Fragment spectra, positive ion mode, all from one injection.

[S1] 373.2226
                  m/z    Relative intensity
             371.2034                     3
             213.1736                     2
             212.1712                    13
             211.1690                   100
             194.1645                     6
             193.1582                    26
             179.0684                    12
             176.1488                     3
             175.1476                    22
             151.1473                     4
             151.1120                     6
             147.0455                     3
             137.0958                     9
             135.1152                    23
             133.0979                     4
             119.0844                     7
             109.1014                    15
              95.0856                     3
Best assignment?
[M+H]+ of C19H32O7; a weak lead is CC1=C(CCC(C)OC2OC(CO)C(O)C(O)C2O)C(C)(C)CC(=O)C1 or something close to it. Confidence 0.55. tR 3.0 min.
Possible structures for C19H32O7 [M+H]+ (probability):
CC1=C(CCC(C)OC2OC(CO)C(O)C(O)C2O)C(C)(C)CC(=O)C1, p=55%
something else, p=45%
Annotated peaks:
m/z 109.1014 C8H13+
m/z 119.0844 C9H11+
m/z 137.0958 C9H13O+
m/z 151.1120 C10H15O+
m/z 151.1473 C11H19+
m/z 175.1476 C13H19+
m/z 193.1582 C13H21O+
m/z 211.1690 C13H23O2+

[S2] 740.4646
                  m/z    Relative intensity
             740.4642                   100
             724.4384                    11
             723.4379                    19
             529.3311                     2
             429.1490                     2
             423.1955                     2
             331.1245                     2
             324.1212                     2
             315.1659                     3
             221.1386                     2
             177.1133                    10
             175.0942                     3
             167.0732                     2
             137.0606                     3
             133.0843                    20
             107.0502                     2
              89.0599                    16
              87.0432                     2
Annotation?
Best ion formula, uncertain: C32H70NO17+. This scan alone may not settle the call. tR 3.0 min.

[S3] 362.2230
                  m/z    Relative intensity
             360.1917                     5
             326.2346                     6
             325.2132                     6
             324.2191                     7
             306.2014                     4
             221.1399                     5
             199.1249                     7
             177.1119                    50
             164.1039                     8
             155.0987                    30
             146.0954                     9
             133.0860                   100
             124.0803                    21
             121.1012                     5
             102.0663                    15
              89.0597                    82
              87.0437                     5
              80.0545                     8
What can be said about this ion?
Small ions: 146.0954 C10H12N+, 133.0860 C6H13O3+, 89.0597 C4H9O2+. Possible markers: 133.0860 (polyethylene glycol unit), 89.0597 (polyethylene glycol unit). No confident formula. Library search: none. tR 3.0 min.

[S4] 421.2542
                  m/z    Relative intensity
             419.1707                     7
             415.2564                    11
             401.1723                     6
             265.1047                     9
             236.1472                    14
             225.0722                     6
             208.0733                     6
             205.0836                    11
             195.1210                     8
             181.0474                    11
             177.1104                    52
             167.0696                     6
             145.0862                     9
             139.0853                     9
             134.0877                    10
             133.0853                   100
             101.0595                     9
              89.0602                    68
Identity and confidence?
Small ions: 145.0862 C7H13O3+, 101.0595 C5H9O2+, 89.0602 C4H9O2+. Possible markers: 89.0602 (polyethylene glycol unit). No confident formula. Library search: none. tR 3.0 min.

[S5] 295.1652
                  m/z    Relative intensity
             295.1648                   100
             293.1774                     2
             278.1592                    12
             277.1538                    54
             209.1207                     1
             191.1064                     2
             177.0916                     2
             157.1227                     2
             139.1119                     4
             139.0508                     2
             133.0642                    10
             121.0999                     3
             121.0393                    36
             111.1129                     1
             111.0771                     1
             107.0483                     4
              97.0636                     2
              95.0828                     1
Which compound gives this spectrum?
C15H23N2O4+; most likely C15H22N2O4 as [M+H]+. No structure assigned. This scan alone may not settle the call. Confidence 0.75. tR 3.0 min.
Annotated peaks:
m/z 97.0636 C6H9O+
m/z 107.0483 C7H7O+
m/z 121.0393 C6H5N2O+
m/z 121.0999 C9H13+
m/z 133.0642 C9H9O+
m/z 139.0508 C6H7N2O2+
m/z 139.1119 C9H15O+
m/z 157.1227 C9H17O2+
m/z 277.1538 C15H21N2O3+ loss of H2O
m/z 295.1648 C15H23N2O4+ precursor

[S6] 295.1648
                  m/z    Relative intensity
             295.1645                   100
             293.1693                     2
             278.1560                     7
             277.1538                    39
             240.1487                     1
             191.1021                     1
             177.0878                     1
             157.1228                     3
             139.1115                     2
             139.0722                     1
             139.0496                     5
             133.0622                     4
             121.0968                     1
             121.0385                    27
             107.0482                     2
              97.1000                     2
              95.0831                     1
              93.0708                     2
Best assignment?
C15H23N2O4+; most likely C15H22N2O4 as [M+H]+. No structure assigned. This scan alone may not settle the call. Confidence 0.75. tR 3.0 min.
Annotated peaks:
m/z 97.1000 C7H13+
m/z 107.0482 C7H7O+
m/z 121.0385 C6H5N2O+
m/z 139.0496 C6H7N2O2+
m/z 139.1115 C9H15O+
m/z 157.1228 C9H17O2+
m/z 277.1538 C15H21N2O3+ loss of H2O
m/z 295.1645 C15H23N2O4+ precursor

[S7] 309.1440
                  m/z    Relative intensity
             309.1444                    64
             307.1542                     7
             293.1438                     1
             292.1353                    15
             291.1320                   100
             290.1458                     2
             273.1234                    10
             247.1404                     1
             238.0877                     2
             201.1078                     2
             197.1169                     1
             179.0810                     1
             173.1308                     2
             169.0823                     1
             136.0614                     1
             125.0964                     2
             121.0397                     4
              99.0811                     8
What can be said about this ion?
C15H21N2O5+; most likely C15H20N2O5 as [M+H]+. No structure assigned. Confidence 0.83. tR 3.0 min.
Annotated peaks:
m/z 99.0811 C6H11O+
m/z 121.0397 C6H5N2O+
m/z 273.1234 C15H17N2O3+ loss of 2 H2O
m/z 291.1320 C15H19N2O4+ loss of H2O
m/z 309.1444 C15H21N2O5+ precursor

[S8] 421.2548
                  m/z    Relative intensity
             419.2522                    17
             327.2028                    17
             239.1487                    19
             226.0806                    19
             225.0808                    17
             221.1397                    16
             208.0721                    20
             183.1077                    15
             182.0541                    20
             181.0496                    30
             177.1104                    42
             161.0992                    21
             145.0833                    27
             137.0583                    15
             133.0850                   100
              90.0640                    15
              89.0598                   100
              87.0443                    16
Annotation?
Small ions: 89.0598 C4H9O2+, 87.0443 C4H7O2+. Possible markers: 89.0598 (polyethylene glycol unit). No confident formula. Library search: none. tR 3.0 min.

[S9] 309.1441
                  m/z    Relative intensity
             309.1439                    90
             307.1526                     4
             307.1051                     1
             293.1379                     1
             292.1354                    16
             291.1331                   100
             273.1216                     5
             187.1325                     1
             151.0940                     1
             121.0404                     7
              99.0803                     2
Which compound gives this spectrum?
C15H21N2O5+; most likely C15H20N2O5 as [M+H]+. No structure assigned. Confidence 0.83. tR 3.0 min.
Annotated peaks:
m/z 273.1216 C15H17N2O3+ loss of 2 H2O
m/z 291.1331 C15H19N2O4+ loss of H2O
m/z 309.1439 C15H21N2O5+ precursor

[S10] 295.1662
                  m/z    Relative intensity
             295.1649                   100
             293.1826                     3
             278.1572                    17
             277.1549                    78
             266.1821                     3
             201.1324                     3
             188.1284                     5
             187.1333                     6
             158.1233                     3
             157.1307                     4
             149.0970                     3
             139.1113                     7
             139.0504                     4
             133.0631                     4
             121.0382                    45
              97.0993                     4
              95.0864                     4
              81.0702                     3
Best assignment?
C15H23N2O4+; most likely C15H22N2O4 as [M+H]+. No structure assigned. This scan alone may not settle the call. Confidence 0.75. tR 3.0 min.
Annotated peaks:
m/z 81.0702 C6H9+
m/z 139.0504 C6H7N2O2+
m/z 139.1113 C9H15O+
m/z 187.1333 C10H19O3+
m/z 188.1284 C9H18NO3+
m/z 277.1549 C15H21N2O3+ loss of H2O
m/z 295.1649 C15H23N2O4+ precursor

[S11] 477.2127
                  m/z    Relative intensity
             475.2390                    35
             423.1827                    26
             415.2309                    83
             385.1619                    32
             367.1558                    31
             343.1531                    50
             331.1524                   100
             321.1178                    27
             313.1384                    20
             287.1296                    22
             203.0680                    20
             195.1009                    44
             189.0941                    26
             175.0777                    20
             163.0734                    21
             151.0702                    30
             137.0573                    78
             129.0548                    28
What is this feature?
Best ion formula, uncertain: C26H29N4O5+. Confidence 0.59. tR 3.0 min.
Annotated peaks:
m/z 129.0548 C6H9O3+
m/z 137.0573 C6H7N3O+•
m/z 151.0702 C4H11N2O4+
m/z 163.0734 C8H9N3O+•
m/z 195.1009 C11H15O3+
m/z 203.0680 C10H9N3O2+•
m/z 321.1178 C14H17N4O5+
m/z 331.1524 C19H23O5+
m/z 385.1619 C20H23N3O5+•

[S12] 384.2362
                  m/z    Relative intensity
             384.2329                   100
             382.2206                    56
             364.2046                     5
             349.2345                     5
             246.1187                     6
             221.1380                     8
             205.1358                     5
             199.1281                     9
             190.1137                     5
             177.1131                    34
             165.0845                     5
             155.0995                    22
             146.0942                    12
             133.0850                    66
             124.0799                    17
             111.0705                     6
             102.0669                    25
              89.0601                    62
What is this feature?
Small ions: 89.0601 C4H9O2+. Possible markers: 89.0601 (polyethylene glycol unit). Candidate ion formulas, none certain: C20H34NO6+ (42% of fragment height). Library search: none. tR 3.0 min.

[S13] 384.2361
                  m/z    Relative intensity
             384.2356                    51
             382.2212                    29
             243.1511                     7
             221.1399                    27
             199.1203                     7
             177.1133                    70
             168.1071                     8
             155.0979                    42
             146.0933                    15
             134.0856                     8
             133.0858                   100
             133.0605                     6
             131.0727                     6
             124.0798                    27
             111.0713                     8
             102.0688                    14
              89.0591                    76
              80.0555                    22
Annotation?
Best ion formula, uncertain: C20H34NO6+. This scan alone may not settle the call. Confidence 0.85. tR 3.0 min.
Annotated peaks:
m/z 89.0591 C4H9O2+
m/z 133.0858 C6H13O3+
m/z 221.1399 C13H19NO2+•
m/z 384.2356 C20H34NO6+ precursor

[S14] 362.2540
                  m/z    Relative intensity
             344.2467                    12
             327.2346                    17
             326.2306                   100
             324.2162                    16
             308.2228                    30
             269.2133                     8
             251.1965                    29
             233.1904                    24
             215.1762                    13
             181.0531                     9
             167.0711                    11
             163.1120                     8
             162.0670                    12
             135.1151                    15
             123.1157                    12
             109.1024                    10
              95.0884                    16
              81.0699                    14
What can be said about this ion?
C18H36NO6+; most likely C18H35NO6 as [M+H]+. No structure assigned. This scan alone may not settle the call. Confidence 0.93. tR 3.0 min.
Possible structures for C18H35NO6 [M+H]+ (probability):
O=C(O)CNC(=O)CCCCCCCC(O)C(O)CCCCCCO (in silico), p=15%
something else, p=85%
Annotated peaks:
m/z 81.0699 C6H9+
m/z 123.1157 C9H15+
m/z 162.0670 C10H10O2+•
m/z 163.1120 C11H15O+
m/z 233.1904 C16H25O+
m/z 326.2306 C18H32NO4+ loss of 2 H2O

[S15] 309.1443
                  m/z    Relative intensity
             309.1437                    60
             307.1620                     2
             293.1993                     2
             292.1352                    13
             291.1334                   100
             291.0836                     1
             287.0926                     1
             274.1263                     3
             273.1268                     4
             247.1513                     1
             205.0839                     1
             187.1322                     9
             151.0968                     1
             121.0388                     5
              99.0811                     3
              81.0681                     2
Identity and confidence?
C15H21N2O5+; most likely C15H20N2O5 as [M+H]+. No structure assigned. Confidence 0.82. tR 3.1 min.
Annotated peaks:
m/z 121.0388 C6H5N2O+
m/z 291.1334 C15H19N2O4+ loss of H2O
m/z 309.1437 C15H21N2O5+ precursor

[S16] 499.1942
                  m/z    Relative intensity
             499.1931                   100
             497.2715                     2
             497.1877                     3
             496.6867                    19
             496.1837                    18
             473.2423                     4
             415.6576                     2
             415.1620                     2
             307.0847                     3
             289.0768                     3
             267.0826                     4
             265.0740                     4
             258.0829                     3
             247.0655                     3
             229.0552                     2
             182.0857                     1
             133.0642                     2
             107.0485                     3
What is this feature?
Best ion formula, uncertain: C25H32NaO9+. This scan alone may not settle the call. tR 3.1 min.

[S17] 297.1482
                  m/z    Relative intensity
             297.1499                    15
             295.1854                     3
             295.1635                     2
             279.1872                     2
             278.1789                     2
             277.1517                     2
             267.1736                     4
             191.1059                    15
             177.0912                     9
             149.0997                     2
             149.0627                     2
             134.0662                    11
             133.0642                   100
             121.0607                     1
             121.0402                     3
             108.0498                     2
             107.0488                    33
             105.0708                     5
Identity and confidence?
Ion formula C19H21O3+; adduct and structure open. This scan alone may not settle the call. Confidence 0.96. tR 3.1 min.
Annotated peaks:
m/z 107.0488 C7H7O+
m/z 133.0642 C9H9O+
m/z 177.0912 C11H13O2+
m/z 191.1059 C12H15O2+
m/z 297.1499 C19H21O3+ precursor

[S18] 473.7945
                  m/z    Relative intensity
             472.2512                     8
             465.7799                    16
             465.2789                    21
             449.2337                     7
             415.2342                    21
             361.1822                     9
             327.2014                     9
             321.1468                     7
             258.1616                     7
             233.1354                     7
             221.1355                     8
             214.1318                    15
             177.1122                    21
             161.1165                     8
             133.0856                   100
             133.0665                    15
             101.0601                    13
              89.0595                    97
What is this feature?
Small ions: 133.0856 C6H13O3+, 101.0601 C5H9O2+, 89.0595 C4H9O2+. Possible markers: 133.0856 (polyethylene glycol unit), 89.0595 (polyethylene glycol unit). No confident formula. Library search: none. tR 3.1 min.

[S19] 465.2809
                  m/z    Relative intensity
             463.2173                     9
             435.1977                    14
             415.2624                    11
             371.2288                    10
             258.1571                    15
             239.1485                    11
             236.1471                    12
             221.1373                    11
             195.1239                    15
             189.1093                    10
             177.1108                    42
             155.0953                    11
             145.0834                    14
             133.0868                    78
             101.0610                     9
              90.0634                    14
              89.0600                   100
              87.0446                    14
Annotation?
Small ions: 89.0600 C4H9O2+. Possible markers: 89.0600 (polyethylene glycol unit). No confident formula. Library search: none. tR 3.1 min.

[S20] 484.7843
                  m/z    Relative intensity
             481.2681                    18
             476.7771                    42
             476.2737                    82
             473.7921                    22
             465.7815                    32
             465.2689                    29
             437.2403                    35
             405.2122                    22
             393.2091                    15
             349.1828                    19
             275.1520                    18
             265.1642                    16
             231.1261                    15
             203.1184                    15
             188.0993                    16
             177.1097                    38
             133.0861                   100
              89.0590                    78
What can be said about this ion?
Small ions: 133.0861 C6H13O3+, 89.0590 C4H9O2+. Possible markers: 133.0861 (polyethylene glycol unit), 89.0590 (polyethylene glycol unit). No confident formula. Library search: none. tR 3.1 min.

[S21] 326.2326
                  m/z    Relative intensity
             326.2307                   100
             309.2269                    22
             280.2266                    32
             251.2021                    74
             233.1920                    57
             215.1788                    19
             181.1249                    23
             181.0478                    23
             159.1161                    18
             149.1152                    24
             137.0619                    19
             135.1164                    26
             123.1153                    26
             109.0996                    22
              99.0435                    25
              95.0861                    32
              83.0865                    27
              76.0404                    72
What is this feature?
C18H32NO4+; most likely C18H31NO4 as [M+H]+. No structure assigned. tR 3.1 min.

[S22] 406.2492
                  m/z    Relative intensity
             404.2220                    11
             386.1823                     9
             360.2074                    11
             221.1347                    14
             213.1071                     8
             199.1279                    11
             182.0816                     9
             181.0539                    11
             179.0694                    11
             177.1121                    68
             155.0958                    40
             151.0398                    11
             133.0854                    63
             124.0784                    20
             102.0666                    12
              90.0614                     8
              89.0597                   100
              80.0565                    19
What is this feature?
Neutral losses: C2H6O to 360.2074. Small ions: 133.0854 C6H13O3+, 89.0597 C4H9O2+. Possible markers: 133.0854 (polyethylene glycol unit), 89.0597 (polyethylene glycol unit). No confident formula. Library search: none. tR 3.1 min.

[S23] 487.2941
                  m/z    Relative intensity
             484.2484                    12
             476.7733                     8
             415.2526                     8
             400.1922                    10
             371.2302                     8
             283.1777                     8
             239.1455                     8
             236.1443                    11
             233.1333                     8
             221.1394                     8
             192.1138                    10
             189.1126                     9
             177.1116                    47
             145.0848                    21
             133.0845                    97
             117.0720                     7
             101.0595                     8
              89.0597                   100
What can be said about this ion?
Small ions: 101.0595 C5H9O2+, 89.0597 C4H9O2+. Possible markers: 89.0597 (polyethylene glycol unit). No confident formula. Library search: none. tR 3.1 min.

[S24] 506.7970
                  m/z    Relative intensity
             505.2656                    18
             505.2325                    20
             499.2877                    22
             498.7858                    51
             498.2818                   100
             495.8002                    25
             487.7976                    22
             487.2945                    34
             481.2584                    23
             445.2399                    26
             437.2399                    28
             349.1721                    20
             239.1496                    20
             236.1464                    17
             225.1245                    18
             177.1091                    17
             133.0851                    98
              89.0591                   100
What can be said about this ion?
Small ions: 89.0591 C4H9O2+. Possible markers: 89.0591 (polyethylene glycol unit). No confident formula. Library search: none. tR 3.1 min.

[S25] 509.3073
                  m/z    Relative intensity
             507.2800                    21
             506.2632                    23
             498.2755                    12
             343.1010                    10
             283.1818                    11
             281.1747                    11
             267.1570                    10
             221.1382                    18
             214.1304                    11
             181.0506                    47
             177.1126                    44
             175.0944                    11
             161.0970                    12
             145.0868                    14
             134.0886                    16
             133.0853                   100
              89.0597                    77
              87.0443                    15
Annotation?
Small ions: 89.0597 C4H9O2+, 87.0443 C4H7O2+. Possible markers: 89.0597 (polyethylene glycol unit). No confident formula. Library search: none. tR 3.2 min.
